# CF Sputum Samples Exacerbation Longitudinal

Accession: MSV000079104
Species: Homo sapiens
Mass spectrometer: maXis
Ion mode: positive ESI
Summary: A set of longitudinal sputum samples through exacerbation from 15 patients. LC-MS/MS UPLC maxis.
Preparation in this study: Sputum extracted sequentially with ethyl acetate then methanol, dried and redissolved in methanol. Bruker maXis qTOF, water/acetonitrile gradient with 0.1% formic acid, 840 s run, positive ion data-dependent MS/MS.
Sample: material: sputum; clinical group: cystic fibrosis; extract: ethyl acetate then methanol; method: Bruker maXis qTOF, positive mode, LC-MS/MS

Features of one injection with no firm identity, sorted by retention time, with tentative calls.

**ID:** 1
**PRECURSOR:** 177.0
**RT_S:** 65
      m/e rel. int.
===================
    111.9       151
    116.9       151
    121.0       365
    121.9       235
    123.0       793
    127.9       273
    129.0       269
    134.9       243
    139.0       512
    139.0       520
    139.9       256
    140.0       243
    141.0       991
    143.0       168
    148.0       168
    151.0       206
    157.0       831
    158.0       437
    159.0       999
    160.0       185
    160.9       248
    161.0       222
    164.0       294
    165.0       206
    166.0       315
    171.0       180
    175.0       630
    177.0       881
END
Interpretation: Reads as inorganic or metal-containing ion. Confidence 0.80.

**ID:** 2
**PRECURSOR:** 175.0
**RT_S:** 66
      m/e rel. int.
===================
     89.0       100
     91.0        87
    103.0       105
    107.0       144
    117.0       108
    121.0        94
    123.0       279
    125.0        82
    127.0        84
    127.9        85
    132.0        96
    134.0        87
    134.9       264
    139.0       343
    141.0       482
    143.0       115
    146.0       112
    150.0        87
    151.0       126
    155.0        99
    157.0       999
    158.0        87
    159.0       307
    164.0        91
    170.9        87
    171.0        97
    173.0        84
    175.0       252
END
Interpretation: Reads as inorganic or metal-containing ion. Confidence 0.80.

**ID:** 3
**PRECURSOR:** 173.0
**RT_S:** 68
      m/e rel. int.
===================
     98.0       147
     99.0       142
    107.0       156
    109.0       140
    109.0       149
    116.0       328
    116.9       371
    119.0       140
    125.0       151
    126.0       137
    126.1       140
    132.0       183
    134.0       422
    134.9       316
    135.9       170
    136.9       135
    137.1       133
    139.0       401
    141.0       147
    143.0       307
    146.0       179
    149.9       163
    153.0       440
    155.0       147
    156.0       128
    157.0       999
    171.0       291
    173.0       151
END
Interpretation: Reads as inorganic or metal-containing ion. Confidence 0.65.

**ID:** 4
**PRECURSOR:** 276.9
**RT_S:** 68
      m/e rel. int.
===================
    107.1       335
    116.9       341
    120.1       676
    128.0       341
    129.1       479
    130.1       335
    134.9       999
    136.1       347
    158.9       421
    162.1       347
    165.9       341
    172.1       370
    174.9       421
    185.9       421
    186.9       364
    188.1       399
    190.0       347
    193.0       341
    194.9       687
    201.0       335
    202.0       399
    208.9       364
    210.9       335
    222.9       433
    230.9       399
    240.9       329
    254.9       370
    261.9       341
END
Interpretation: Reads as inorganic or metal-containing ion. Confidence 0.65.

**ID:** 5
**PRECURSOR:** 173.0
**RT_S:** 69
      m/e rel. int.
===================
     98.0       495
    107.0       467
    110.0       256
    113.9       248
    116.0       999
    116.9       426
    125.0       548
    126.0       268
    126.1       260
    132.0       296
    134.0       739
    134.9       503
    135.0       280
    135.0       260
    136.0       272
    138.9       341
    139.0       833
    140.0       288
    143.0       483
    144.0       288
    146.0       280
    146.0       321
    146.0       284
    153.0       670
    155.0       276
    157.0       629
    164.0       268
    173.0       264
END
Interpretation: Reads as inorganic or metal-containing ion. Confidence 0.65.

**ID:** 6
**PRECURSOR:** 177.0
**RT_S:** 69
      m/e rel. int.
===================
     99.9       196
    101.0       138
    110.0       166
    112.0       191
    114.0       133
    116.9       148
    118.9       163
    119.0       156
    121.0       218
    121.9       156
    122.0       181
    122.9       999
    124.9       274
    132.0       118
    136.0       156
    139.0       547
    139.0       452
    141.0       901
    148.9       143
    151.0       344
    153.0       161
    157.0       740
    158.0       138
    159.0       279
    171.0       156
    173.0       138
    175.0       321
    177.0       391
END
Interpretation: Reads as inorganic or metal-containing ion. Confidence 0.65.

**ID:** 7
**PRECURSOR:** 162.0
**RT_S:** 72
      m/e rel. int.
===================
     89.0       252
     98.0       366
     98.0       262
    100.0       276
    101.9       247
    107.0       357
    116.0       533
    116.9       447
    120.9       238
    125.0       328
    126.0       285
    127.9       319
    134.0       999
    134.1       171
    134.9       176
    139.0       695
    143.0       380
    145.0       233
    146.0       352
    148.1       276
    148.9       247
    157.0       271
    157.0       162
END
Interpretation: Reads as inorganic or metal-containing ion. A better scan would help confirm this. Confidence 0.71.

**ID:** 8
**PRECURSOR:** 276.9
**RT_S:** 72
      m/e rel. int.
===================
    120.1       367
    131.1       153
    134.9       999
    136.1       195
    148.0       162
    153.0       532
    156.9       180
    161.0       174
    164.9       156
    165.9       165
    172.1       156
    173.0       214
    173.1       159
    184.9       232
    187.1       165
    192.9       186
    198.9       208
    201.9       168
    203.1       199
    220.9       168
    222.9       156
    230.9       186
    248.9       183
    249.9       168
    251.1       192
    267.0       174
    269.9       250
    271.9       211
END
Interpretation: Reads as inorganic or metal-containing ion. Confidence 0.65.

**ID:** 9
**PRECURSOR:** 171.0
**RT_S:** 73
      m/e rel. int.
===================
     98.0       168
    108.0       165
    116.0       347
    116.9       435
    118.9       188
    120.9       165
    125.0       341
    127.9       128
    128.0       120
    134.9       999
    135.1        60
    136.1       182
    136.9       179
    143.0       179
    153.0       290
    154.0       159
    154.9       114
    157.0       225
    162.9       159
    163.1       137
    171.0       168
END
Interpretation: Reads as inorganic or metal-containing ion. Confidence 0.65.

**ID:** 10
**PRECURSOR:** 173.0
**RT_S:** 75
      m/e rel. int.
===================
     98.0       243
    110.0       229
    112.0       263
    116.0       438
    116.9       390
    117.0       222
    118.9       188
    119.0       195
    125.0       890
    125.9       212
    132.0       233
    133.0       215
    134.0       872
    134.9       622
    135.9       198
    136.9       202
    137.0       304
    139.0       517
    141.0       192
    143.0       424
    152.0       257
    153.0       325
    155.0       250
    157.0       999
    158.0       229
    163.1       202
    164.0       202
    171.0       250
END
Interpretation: Reads as inorganic or metal-containing ion. Confidence 0.65.

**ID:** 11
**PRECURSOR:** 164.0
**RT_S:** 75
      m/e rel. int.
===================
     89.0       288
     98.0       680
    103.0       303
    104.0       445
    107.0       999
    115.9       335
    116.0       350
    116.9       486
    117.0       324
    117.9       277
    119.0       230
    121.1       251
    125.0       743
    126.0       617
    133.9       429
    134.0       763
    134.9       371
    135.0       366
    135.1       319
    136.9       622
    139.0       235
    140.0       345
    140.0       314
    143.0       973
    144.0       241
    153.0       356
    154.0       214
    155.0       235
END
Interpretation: Reads as inorganic or metal-containing ion. Confidence 0.80.

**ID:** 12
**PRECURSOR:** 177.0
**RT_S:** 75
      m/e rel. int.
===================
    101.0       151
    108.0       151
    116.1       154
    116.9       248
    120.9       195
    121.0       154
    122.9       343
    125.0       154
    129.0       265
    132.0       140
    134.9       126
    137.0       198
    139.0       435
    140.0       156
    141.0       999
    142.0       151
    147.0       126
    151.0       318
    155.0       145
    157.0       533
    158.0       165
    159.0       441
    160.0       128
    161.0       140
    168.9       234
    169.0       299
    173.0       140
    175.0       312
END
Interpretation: Reads as inorganic or metal-containing ion. Confidence 0.65.

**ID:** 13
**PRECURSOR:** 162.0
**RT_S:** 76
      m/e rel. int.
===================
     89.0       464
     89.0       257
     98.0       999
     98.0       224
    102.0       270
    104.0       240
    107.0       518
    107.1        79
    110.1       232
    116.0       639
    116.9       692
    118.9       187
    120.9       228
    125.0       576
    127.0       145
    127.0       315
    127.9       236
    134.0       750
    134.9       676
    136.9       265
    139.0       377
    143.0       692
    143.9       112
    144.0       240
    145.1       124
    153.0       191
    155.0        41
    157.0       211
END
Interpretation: Reads as inorganic or metal-containing ion. Confidence 0.80.

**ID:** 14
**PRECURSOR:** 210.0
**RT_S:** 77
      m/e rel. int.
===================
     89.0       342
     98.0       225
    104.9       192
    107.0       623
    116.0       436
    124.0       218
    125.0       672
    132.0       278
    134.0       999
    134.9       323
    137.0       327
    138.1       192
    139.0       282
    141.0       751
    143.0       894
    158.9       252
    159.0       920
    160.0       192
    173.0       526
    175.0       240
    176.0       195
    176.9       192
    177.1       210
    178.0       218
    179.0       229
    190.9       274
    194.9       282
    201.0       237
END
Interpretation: Reads as inorganic or metal-containing ion. Confidence 0.65.

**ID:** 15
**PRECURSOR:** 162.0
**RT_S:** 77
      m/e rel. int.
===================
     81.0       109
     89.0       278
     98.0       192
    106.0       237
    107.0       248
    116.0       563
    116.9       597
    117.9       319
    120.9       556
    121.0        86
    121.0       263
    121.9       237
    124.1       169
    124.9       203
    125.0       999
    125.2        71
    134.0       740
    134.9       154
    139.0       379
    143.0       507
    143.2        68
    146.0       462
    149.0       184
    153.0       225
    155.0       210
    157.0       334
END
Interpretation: Reads as inorganic or metal-containing ion. Confidence 0.80.

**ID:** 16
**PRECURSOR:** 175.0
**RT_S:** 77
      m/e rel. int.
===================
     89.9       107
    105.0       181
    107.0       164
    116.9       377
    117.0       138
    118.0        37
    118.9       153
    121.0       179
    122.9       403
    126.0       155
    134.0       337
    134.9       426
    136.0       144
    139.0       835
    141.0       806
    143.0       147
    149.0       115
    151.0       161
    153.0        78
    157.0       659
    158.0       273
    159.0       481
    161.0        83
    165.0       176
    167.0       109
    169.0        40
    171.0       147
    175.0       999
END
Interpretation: Reads as inorganic or metal-containing ion. Confidence 0.65.

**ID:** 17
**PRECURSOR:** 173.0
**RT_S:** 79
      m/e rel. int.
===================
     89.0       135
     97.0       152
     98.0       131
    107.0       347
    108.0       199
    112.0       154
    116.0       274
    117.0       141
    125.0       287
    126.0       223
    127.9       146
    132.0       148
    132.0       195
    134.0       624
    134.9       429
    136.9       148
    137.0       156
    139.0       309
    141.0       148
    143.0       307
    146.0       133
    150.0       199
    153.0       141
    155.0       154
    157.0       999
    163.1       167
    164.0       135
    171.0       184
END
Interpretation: Reads as inorganic or metal-containing ion. Confidence 0.65.

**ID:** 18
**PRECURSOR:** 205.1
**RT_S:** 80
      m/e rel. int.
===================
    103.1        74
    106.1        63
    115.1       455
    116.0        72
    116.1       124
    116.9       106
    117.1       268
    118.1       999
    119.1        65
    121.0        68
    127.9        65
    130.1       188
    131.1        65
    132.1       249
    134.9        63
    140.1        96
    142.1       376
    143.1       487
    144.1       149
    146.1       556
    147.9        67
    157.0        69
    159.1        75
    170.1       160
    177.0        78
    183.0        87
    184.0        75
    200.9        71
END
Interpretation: C11H13N2O2+; most likely C11H12N2O2 as [M+H]+. No structure assigned. Likely class: Indoles and derivatives. Confidence 0.82.
Chance of each structure for C11H12N2O2 [M+H]+: 0.15 Tryptophan, NC(Cc1c[nH]c2ccccc12)C(=O)O; 0.85 none of these

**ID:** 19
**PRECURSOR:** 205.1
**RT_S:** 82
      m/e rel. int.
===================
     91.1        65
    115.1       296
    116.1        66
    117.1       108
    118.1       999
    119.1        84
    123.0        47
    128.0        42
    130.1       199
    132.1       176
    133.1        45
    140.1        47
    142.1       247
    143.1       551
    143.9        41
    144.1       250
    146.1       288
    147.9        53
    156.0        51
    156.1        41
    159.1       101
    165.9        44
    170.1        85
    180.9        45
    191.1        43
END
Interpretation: C11H13N2O2+; most likely C11H12N2O2 as [M+H]+. No structure assigned. Likely class: Indoles and derivatives. Confidence 0.83.
Chance of each structure for C11H12N2O2 [M+H]+: 0.15 Tryptophan, NC(Cc1c[nH]c2ccccc12)C(=O)O; 0.85 none of these
